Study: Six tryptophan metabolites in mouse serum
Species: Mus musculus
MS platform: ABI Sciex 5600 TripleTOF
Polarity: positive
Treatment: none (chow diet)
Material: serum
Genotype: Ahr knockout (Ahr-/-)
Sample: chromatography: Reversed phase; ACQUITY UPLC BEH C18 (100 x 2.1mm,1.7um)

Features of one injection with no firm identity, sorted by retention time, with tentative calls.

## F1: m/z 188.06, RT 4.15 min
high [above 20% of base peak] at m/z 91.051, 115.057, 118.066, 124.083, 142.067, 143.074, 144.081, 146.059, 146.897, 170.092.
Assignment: Reads as inorganic or metal-containing ion. This scan alone may not settle the call. Confidence 0.78.

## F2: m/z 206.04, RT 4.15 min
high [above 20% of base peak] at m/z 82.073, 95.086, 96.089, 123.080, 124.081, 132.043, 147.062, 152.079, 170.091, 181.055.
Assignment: Reads as siloxane background ion. This scan alone may not settle the call. Confidence 0.93.

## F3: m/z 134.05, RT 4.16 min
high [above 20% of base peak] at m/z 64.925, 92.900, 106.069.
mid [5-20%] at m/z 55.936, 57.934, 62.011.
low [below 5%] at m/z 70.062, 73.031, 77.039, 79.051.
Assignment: Reads as inorganic or metal-containing ion. Confidence 0.80.

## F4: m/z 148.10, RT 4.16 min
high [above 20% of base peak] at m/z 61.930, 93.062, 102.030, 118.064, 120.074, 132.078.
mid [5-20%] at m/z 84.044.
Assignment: Reads as inorganic or metal-containing ion. This scan alone may not settle the call. Confidence 0.78.

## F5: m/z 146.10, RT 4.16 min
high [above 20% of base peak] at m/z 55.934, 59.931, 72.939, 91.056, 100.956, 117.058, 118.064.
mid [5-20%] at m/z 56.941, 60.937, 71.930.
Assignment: Reads as inorganic or metal-containing ion. This scan alone may not settle the call. Confidence 0.78.

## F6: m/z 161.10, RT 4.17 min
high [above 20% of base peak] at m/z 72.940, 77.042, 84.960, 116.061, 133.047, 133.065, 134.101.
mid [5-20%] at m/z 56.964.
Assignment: Reads as inorganic or metal-containing ion. This scan alone may not settle the call. Confidence 0.78.

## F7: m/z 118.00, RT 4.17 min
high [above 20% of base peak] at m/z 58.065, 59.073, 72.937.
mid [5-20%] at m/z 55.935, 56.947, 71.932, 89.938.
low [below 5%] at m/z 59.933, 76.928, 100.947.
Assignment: Reads as inorganic or metal-containing ion. Confidence 0.80.

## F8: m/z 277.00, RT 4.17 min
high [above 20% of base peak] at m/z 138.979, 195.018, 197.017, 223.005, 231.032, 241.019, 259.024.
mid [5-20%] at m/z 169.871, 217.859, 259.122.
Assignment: Reads as inorganic or metal-containing ion. This scan alone may not settle the call. Confidence 0.78.

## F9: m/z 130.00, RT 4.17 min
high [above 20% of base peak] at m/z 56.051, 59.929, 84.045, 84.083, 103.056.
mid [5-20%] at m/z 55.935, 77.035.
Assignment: Reads as inorganic or metal-containing ion. This scan alone may not settle the call. Confidence 0.78.

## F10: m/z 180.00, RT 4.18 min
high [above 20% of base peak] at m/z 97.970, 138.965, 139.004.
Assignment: Reads as inorganic or metal-containing ion. This scan alone may not settle the call. Confidence 0.78.

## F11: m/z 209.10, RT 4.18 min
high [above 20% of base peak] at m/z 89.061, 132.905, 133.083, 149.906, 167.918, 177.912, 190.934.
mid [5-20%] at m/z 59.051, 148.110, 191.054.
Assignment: Reads as inorganic or metal-containing ion. This scan alone may not settle the call. Confidence 0.78.

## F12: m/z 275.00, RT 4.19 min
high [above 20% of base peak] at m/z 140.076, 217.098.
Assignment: Reads as inorganic or metal-containing ion. This scan alone may not settle the call. Confidence 0.78.

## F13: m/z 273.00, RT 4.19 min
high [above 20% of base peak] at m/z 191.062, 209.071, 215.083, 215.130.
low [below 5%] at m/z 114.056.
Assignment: Reads as inorganic or metal-containing ion. This scan alone may not settle the call. Confidence 0.78.

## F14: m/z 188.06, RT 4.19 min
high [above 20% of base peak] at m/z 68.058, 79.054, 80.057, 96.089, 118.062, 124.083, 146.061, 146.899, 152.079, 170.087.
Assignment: Reads as inorganic or metal-containing ion. This scan alone may not settle the call. Confidence 0.78.

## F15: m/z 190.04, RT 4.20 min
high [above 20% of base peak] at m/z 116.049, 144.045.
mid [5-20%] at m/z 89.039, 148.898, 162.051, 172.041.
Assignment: Reads as inorganic or metal-containing ion. This scan alone may not settle the call. Confidence 0.78.
